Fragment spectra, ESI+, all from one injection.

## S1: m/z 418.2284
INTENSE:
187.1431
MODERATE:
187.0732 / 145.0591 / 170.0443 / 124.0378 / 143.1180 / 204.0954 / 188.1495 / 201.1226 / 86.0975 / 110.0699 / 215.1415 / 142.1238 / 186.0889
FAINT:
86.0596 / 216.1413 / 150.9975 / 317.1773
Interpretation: By mass alone: 143.1180 C7H15N2O+, 86.0596 C4H8NO+. No confident formula. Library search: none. tR 60 s.

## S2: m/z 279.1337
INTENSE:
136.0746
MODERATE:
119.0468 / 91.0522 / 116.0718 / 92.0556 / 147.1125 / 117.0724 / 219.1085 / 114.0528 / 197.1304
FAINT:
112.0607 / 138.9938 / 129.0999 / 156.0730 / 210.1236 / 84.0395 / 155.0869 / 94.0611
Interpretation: Likely formula C14H18N2O4 ([M+H]+, ion C14H19N2O4+). tR 58 s.

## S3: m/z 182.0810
INTENSE:
91.0532 [C7H7+ loss of C2H5NO3] / 119.0478 [C8H7O+ loss of CH5NO2] / 95.0484 [C6H7O+ loss of C3H5NO2] / 136.0751 [C8H10NO+ loss of CH2O2]
MODERATE:
107.0482 [C7H7O+ loss of C2H5NO2] / 123.0439 [C7H7O2+ loss of C2H5NO] / 92.0570 / 118.0640 [C8H8N+ loss of CH2O2 + H2O] / 147.0443 [C9H7O2+ loss of H2O + NH3] / 120.0509
FAINT:
109.0653 [C7H9O+ loss of C2H3NO2] / 103.0528 / 148.0398 / 124.0475 / 77.0360 / 144.0517 / 117.0549 [C5H9O3+ loss of C4H3N]
Interpretation: Tentatively Tyrosine, NC(Cc1ccc(O)cc1)C(=O)O (C9H11NO3, [M+H]+). Likely class: Carboxylic acids and derivatives. tR 25 s.
Chance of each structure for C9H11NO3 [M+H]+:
Tyrosine, NC(Cc1ccc(O)cc1)C(=O)O 0.61
something else 0.39

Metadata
Species: Mus musculus
Mass spectrometer: impact
Study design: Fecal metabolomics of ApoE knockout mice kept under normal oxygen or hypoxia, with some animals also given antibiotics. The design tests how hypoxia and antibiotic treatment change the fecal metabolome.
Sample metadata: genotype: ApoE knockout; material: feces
Title: ApoE-Knockout Mice Hypoxia Antibiotics
Tags: Fecal, Mouse, Hypoxia
MassIVE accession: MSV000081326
